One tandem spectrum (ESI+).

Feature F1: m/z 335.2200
67.0549|5 <C5H7+>
73.0287|6 <C3H5O2+>
80.0546|7
81.0700|11 <C6H9+>
83.0494|6 <C5H7O+>
87.0440|6 <C4H7O2+>
89.0599|100
91.0545|27 <C7H7+>
95.0853|8 <C7H11+>
102.0680|7
107.0856|8 <C8H11+>
108.0811|5
109.1017|6 <C8H13+>
121.1010|7 <C9H13+>
133.0859|45
133.1017|9 <C10H13+>
145.1015|10 <C11H13+>
147.1169|8 <C11H15+>
155.0990|11
166.0863|11
176.1070|24
177.1124|21
192.1029|7
209.1287|7
210.1127|32
244.1914|17
299.2002|7 <C20H27O2+ (2 H2O lost)>
335.2199|20 <C20H31O4+ precursor>
Result: Best ion formula, uncertain: C20H31O4+. This scan alone may not settle the call. It comes off at 185 s.

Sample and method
Sample origin: Rattus norvegicus
Instrument: Q Exactive
Preparation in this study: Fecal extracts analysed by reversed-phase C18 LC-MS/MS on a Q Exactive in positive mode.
Material: feces
Treatment: prebiotic diet
Setting: chronic disruption of rhythms
Project: ONR Primary - Rat - fecal
Accession: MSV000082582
